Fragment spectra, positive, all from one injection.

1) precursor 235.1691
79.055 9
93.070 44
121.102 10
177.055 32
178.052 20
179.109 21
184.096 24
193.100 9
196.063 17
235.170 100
Composition C15H23O2+; not identified further. A better scan would help confirm this. Elutes at 274 s.

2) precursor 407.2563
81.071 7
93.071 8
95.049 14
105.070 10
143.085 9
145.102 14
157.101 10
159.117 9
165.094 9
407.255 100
Fragments with one fitting formula: 159.117 C12H15+, 157.101 C12H13+, 145.102 C11H13+, 143.085 C11H11+, 105.070 C8H9+, 95.049 C6H7O+. Formula: undetermined. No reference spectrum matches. Elutes at 261 s.

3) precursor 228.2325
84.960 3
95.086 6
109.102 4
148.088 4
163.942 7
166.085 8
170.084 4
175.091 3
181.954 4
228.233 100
Best ion formula, uncertain: C14H30NO+. A better scan would help confirm this. Elutes at 273 s.

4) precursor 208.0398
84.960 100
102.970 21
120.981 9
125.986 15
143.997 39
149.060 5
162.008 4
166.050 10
Likely calcium adduct ion: CaC7H10N3O2+. Confidence 0.80. Elutes at 273 s.

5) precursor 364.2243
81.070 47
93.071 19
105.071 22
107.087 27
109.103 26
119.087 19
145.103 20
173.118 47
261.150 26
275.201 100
Best ion formula, uncertain: C22H31NNaO2+. This ion alone may not settle the call. Confidence 0.70. Elutes at 274 s.
Peaks:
81.070 C6H9+
261.150 C17H20NNa+•
275.201 C18H27O2+ (loss of C4H4NNa)

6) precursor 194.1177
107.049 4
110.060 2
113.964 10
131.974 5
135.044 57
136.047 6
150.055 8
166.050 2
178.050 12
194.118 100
C11H16NO2+; most likely C11H15NO2 as [M+H]+. No structure assigned. Confidence 0.74. Elutes at 264 s.
Peaks:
107.049 C7H7O+ (loss of C4H9NO)
135.044 C8H7O2+ (loss of C3H9N)
150.055 C8H8NO2+ (loss of C3H8)
194.118 precursor

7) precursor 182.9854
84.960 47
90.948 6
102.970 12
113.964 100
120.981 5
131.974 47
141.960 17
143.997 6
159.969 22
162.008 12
Likely inorganic or metal-containing ion. Confidence 0.80. Elutes at 261 s.

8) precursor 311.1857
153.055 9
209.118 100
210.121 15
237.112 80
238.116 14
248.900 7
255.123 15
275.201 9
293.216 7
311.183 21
Best ion formula, uncertain: C17H27O5+. A better scan would help confirm this. Confidence 0.81. Elutes at 274 s.
Peaks:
153.055 C8H9O3+
209.118 C12H17O3+
237.112 C13H17O4+ (loss of C4H10O)
255.123 C13H19O5+ (loss of C4H8)
311.183 precursor

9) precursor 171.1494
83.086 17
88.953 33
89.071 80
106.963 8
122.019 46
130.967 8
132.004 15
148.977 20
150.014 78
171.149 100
Best ion formula, uncertain: C9H19N2O+. The call may need more than this one scan. Elutes at 264 s.

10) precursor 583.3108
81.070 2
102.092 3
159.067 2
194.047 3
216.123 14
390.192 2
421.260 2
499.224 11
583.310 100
Best ion formula, uncertain: C28H48NaO11+. This ion alone may not settle the call. Elutes at 262 s.

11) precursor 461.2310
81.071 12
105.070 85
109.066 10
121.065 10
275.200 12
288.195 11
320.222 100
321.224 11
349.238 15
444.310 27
Fragments with one fitting formula: 121.065 C8H9O+, 105.070 C8H9+. Formula: undetermined. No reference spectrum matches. Elutes at 263 s.

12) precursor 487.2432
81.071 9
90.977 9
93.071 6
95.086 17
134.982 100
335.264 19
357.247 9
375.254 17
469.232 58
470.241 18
Best ion formula, uncertain: C22H41NaO8P+. Confidence 0.59. Elutes at 269 s.
Peaks:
81.071 C6H9+
93.071 C7H9+
95.086 C7H11+
134.982 CH5NaO4P+
469.232 C22H39NaO7P+ (loss of H2O)

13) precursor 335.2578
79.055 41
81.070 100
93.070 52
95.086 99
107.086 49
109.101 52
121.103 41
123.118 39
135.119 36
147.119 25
Fragments with one fitting formula: 109.101 C8H13+, 107.086 C8H11+, 95.086 C7H11+, 93.070 C7H9+, 81.070 C6H9+. Tentative formulas, best first: C21H35O3+, score 0.34. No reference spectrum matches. Elutes at 268 s.

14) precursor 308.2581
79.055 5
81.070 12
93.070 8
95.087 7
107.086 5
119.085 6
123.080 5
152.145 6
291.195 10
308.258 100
Best ion formula, uncertain: C19H34NO2+. A better scan would help confirm this. Elutes at 261 s.

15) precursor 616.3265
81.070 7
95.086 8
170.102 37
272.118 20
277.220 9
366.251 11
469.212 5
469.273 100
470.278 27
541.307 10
Fragments with one fitting formula: 95.086 C7H11+, 81.070 C6H9+. Formula: undetermined. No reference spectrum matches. Elutes at 268 s.

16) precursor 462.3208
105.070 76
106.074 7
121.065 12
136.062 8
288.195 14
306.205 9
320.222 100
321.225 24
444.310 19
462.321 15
Best ion formula, uncertain: C27H44NO5+. A better scan would help confirm this. Confidence 0.74. Elutes at 263 s.
Peaks:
105.070 C8H9+
121.065 C8H9O+
288.195 C18H26NO2+
306.205 C18H28NO3+
320.222 C19H30NO3+
444.310 C27H42NO4+ (loss of H2O)
462.321 precursor

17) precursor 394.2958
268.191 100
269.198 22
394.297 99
Best ion formula, uncertain: C23H40NO4+. Confidence 0.54. Elutes at 272 s.
Peaks:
268.191 C15H26NO3+
394.297 precursor

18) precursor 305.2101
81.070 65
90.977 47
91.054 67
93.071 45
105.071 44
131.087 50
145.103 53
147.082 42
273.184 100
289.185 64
Precursor loses CH4O to 273.184. Fragments with one fitting formula: 91.054 C7H7+, 81.070 C6H9+. Often a marker: 91.054 (benzyl or tropylium); isomers are possible. Tentative formulas, best first: C19H29O3+, score 0.13. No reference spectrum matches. Elutes at 264 s.

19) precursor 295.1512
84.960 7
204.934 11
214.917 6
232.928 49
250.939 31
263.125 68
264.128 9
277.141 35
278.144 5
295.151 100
C14H24NaO5+; most likely C14H24O5 as [M+Na]+. No structure assigned. Confidence 0.76. Elutes at 266 s.
Peaks:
263.125 C13H20NaO4+ (loss of CH4O)
277.141 C14H22NaO4+ (loss of H2O)
295.151 precursor

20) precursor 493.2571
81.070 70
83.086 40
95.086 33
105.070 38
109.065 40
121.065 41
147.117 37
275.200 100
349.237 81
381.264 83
Fragments with one fitting formula: 147.117 C11H15+, 121.065 C8H9O+, 109.065 C7H9O+, 105.070 C8H9+, 95.086 C7H11+, 83.086 C6H11+, 81.070 C6H9+. Formula: undetermined. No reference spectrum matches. Elutes at 262 s.

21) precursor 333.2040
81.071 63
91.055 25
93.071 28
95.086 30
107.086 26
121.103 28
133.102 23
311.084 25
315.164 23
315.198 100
Fragments with one fitting formula: 95.086 C7H11+, 93.071 C7H9+, 81.071 C6H9+. Formula: undetermined. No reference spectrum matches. Elutes at 272 s.

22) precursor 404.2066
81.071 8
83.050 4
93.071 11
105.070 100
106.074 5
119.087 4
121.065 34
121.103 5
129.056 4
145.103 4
C20H31NNaO6+; most likely C20H31NO6 as [M+Na]+. No structure assigned. A better scan would help confirm this. Confidence 0.78. Elutes at 267 s.
Peaks:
81.071 C6H9+
83.050 C5H7O+
93.071 C7H9+
105.070 C8H9+
121.065 C8H9O+

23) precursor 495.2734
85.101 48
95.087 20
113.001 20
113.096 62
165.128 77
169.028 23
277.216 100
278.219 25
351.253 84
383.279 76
Fragments with one fitting formula: 165.128 C11H17O+, 113.096 C7H13O+, 85.101 C6H13+. Formula: undetermined. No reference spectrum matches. Elutes at 273 s.

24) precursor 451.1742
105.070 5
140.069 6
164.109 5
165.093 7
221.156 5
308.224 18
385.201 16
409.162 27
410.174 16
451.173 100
Best ion formula, uncertain: C24H28NaO7+. A better scan would help confirm this. Elutes at 265 s.

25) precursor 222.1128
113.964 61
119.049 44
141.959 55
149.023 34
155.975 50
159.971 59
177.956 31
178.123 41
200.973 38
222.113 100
Composition C12H16NO3+; not identified further. A better scan would help confirm this. Much of the strong signal is not assigned to this ion. Elutes at 270 s.

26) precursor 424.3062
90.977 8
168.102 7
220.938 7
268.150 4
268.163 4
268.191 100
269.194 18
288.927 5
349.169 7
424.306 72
Best ion formula, uncertain: C24H42NO5+. This ion alone may not settle the call. Confidence 0.53. Elutes at 273 s.
Peaks:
168.102 C9H14NO2+
268.191 C15H26NO3+
424.306 precursor

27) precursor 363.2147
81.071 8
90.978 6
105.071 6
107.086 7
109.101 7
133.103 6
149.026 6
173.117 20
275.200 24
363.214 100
C19H32NaO5+; most likely C19H32O5 as [M+Na]+. No structure assigned. A better scan would help confirm this. Confidence 0.89. Elutes at 268 s.
Peaks:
81.071 C6H9+
107.086 C8H11+
109.101 C8H13+
173.117 C9H17O3+
275.200 C18H27O2+ (loss of CH5NaO3)
363.214 precursor

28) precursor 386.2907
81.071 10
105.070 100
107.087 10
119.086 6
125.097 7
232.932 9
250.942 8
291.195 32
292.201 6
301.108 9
Best ion formula, uncertain: C21H40NO5+. This ion alone may not settle the call. Confidence 0.68. Elutes at 263 s.
Peaks:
81.071 C6H9+
105.070 C8H9+
119.086 C9H11+
125.097 C8H13O+
291.195 C18H27O3+ (loss of C3H13NO2)

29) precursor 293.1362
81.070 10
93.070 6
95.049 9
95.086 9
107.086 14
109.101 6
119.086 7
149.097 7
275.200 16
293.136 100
Composition C14H22NaO5+; not identified further. This ion alone may not settle the call. Confidence 0.94. Elutes at 271 s.
Peaks:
81.070 C6H9+
93.070 C7H9+
95.049 C6H7O+
95.086 C7H11+
107.086 C8H11+
109.101 C8H13+
119.086 C9H11+
149.097 C10H13O+
293.136 precursor

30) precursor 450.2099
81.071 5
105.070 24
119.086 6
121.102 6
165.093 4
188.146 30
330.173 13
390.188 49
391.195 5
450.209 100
Precursor loses C2H4O2 to 390.188. Fragments with one fitting formula: 119.086 C9H11+, 105.070 C8H9+, 81.071 C6H9+. Formula: undetermined. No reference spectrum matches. Elutes at 270 s.

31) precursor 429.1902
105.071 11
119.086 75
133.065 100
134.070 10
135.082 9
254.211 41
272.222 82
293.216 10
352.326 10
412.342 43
Best ion formula, uncertain: C24H29O7+. A better scan would help confirm this. Elutes at 262 s.

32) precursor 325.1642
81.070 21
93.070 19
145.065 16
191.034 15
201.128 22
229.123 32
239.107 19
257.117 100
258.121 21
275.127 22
C17H25O6+; most likely C17H24O6 as [M+H]+. No structure assigned. Confidence 0.85. Elutes at 269 s.
Peaks:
81.070 C6H9+
93.070 C7H9+
145.065 C10H9O+
201.128 C14H17O+
229.123 C15H17O2+ (loss of C2H8O4)
239.107 C16H15O2+ (loss of CH10O4)
257.117 C16H17O3+ (loss of CH8O3)
275.127 C16H19O4+ (loss of CH6O2)

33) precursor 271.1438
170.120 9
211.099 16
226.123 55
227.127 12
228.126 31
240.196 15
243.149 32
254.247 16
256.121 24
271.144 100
C16H19N2O2+; most likely C16H18N2O2 as [M+H]+. No structure assigned. A better scan would help confirm this. Confidence 0.85. Elutes at 272 s.
Peaks:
211.099 C14H13NO+•
226.123 C15H16NO+ (loss of CH3NO)
228.126 C14H16N2O+•
243.149 C15H19N2O+ (loss of CO)
256.121 C15H16N2O2+•
271.144 precursor

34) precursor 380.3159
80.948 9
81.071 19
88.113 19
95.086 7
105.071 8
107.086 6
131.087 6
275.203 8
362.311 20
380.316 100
Best ion formula, uncertain: C23H42NO3+. Elutes at 265 s.

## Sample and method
Organism: Zea mays with Bacillus subtilis
Mass spectrometer: Q-Exactive
Study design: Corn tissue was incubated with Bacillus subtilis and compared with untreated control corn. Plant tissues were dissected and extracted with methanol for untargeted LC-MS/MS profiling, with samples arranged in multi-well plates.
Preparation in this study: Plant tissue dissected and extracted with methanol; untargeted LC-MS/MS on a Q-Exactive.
Extract: methanol
Treatment: Bacillus subtilis inoculation
Material: corn plant tissue
Dataset: Corn-Bacillus Interaction V
